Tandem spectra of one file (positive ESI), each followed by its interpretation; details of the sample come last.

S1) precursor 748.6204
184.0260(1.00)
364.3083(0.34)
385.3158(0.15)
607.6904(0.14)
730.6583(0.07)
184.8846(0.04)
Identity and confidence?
Best ion formula, uncertain: C42H87NO7P+. A better scan would help confirm this. Much of the strong signal is not assigned to this ion. RT = 67.3 min

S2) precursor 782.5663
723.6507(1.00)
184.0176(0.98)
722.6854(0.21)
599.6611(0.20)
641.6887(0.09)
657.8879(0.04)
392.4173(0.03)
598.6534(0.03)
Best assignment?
Best ion formula, uncertain: C44H81NO8P+. A better scan would help confirm this. Much of the strong signal is not assigned to this ion. RT = 67.6 min

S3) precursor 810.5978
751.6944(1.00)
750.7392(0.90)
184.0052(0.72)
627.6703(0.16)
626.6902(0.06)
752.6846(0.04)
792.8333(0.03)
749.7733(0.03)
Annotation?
Best ion formula, uncertain: C46H85NO8P+. Much of the strong signal is not assigned to this ion. RT = 67.7 min

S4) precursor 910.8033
579.5339(1.00) C37H71O4+
575.5027(0.56)
603.5337(0.36)
95.0851(0.25) C7H11+
109.1009(0.21) C8H13+
123.1167(0.14) C9H15+
504.3447(0.13)
263.2373(0.11) C18H31O+
313.2726(0.11) C19H37O3+
341.3048(0.11) C21H41O3+
121.1009(0.09) C9H13+
591.4946(0.09)
239.2377(0.09) C16H31O+
619.5276(0.08)
97.1010(0.08) C7H13+
283.0199(0.07)
184.0732(0.07)
267.2660(0.06)
306.0054(0.06)
137.1319(0.05) C10H17+
577.5110(0.05)
107.0855(0.05) C8H11+
Which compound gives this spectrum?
Best ion formula, uncertain: C55H108NO8+. RT = 67.7 min

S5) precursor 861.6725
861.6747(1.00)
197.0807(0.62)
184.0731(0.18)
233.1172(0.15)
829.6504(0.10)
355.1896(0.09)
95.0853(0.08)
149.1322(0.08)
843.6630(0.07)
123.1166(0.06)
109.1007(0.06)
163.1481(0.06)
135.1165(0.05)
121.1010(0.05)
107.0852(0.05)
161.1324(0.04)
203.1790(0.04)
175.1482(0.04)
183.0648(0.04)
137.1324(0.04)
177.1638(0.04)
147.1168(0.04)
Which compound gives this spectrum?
Neutral losses: H2O to 843.6630, CH4O to 829.6504. Fragments with one fitting formula: 163.1481 C12H19+, 161.1324 C12H17+, 149.1322 C11H17+, 147.1168 C11H15+, 137.1324 C10H17+, 135.1165 C10H15+, 123.1166 C9H15+, 121.1010 C9H13+, 109.1007 C8H13+, 107.0852 C8H11+, 95.0853 C7H11+. RT = 67.8 min

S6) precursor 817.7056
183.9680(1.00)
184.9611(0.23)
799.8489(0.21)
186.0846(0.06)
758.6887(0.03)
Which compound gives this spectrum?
Best ion formula, uncertain: C47H96N2O6P+. The selected precursor is its M+2 isotope peak. RT = 67.9 min

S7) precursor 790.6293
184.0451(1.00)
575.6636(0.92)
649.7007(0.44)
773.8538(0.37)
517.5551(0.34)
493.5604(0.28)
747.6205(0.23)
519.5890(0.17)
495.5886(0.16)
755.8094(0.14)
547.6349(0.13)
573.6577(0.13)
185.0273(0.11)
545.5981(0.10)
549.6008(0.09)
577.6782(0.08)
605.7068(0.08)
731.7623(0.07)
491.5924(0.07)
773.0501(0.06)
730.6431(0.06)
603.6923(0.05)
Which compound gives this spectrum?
Best ion formula, uncertain: C44H89NO8P+. RT = 68.1 min

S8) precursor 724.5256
364.2756(1.00)
361.2900(0.31) C27H37+
706.6966(0.15)
689.7612(0.05)
425.4500(0.04)
583.5219(0.03)
Annotation?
Best ion formula, uncertain: C41H75NO7P+. A better scan would help confirm this. RT = 68.1 min

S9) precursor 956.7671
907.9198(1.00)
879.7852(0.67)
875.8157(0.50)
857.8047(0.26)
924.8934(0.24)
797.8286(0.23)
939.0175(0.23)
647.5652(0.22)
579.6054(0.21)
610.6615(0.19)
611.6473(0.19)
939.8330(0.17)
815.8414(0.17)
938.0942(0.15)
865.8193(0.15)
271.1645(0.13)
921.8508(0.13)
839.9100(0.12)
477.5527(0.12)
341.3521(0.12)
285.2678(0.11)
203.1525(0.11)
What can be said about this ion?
Best ion formula, uncertain: C62H102NO6+. A better scan would help confirm this. Much of the strong signal is not assigned to this ion. RT = 68.5 min

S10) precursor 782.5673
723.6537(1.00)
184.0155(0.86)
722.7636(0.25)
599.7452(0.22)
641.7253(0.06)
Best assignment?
Best ion formula, uncertain: C44H81NO8P+. Much of the strong signal is not assigned to this ion. RT = 68.6 min

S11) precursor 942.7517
623.6693(1.00) C42H87O2+
597.6363(0.78) C43H81+
925.9368(0.42)
313.3015(0.23)
669.7126(0.18)
599.6125(0.09) C42H79O+
621.6862(0.08)
907.9774(0.07)
595.6467(0.07)
924.9292(0.05)
311.2890(0.05)
882.8871(0.05)
643.5909(0.05)
641.6383(0.04)
267.2482(0.04)
285.2404(0.03)
881.8181(0.03)
924.0896(0.03)
What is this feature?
Best ion formula, uncertain: C61H100NO6+. RT = 68.7 min

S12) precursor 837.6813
654.6151(1.00)
778.6078(0.43) C44H86NNaO6P+
146.9819(0.10) C2H5NaO4P+
184.0733(0.07)
837.6841(0.04) precursor
Identity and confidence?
Likely the lipid SM 42:1;O2 (C47H95N2O6P, [M+Na]+). RT = 68.7 min

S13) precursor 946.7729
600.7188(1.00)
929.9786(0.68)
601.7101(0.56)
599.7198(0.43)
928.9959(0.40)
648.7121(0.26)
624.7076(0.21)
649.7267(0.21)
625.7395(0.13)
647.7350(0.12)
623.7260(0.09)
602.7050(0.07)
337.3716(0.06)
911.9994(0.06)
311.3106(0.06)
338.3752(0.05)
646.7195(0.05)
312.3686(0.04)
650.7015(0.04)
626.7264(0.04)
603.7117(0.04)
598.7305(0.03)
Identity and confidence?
Best ion formula, uncertain: C61H102NO6+. The selected precursor is its M+2 isotope peak. RT = 68.9 min

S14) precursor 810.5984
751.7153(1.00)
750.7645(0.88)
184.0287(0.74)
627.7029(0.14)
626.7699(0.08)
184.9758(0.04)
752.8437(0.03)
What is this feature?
Best ion formula, uncertain: C46H85NO8P+. A better scan would help confirm this. Much of the strong signal is not assigned to this ion. RT = 68.9 min

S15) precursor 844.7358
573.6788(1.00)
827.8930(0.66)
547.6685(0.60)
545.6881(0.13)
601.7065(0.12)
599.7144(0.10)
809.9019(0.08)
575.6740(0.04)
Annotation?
Best ion formula, uncertain: C53H98NO6+. RT = 68.9 min

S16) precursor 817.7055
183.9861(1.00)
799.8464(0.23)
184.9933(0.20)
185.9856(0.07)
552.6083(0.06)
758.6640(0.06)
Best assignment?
Best ion formula, uncertain: C47H96N2O6P+. The selected precursor is its M+2 isotope peak. RT = 68.9 min

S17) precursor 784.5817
184.0365(1.00) C4H11NO5P+
724.7060(0.28)
725.7244(0.16)
600.6730(0.05)
184.9676(0.05)
Annotation?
A weak lead: PC 36:3, C44H82NO8P, [M+H]+. A better scan would help confirm this. RT = 69.0 min

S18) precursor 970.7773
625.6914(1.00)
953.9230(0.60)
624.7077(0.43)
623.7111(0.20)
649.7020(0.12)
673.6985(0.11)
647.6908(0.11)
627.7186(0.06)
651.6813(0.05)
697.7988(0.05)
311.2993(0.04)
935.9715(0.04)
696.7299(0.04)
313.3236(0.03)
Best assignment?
The ion is C63H104NO6+. A better scan would help confirm this. RT = 69.0 min

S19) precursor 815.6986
184.0364(1.00) C4H11NO5P+
798.8486(0.21)
184.9937(0.14)
757.6321(0.04)
What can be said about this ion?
Best ion formula, uncertain: C47H96N2O6P+. RT = 69.1 min

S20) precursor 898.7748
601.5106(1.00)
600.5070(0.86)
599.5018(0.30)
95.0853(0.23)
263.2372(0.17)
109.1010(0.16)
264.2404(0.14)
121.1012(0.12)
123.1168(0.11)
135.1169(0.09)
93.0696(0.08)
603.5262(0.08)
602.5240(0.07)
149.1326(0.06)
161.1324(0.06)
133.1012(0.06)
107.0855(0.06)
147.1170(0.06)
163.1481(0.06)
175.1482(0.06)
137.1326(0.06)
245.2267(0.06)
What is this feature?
Best ion formula, uncertain: C57H102NO6+. The selected precursor is its M+2 isotope peak. RT = 69.3 min

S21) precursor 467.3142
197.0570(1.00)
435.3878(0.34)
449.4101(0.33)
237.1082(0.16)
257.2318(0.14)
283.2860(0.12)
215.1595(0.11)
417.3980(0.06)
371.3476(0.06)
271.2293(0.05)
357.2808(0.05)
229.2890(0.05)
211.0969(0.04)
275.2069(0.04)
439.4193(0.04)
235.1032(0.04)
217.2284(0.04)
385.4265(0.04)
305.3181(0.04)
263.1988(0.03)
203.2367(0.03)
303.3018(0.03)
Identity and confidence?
Best ion formula, uncertain: C30H43O4+. Much of the strong signal is not assigned to this ion. RT = 69.4 min

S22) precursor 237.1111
237.1122(1.00) precursor
205.0860(0.38) C12H13O3+
195.0361(0.31)
116.9680(0.23)
173.0597(0.05) C11H9O2+
177.0910(0.04) C11H13O2+
195.1013(0.04) C11H15O3+
222.0889(0.04) C12H14O4+•
204.0780(0.03)
134.9786(0.02)
187.0757(0.02) C12H11O2+
149.0962(0.02) C10H13O+
206.0937(0.02)
163.0755(0.02) C10H11O2+
159.0803(0.01)
180.0780(0.01)
What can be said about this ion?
Likely formula C13H16O4 ([M+H]+, ion C13H17O4+). RT = 69.4 min

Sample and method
Source: Papio anubis
MS platform: LTQ Orbitrap Velos (Thermo Scientific)
Preparation in this study: Lipid extraction from fetal left ventricle tissue; nanoACQUITY UPLC HSS T3 reverse-phase column, positive ESI, LTQ Orbitrap Velos, m/z 200-2000.
Sample metadata: material: fetal cardiac tissue
Title: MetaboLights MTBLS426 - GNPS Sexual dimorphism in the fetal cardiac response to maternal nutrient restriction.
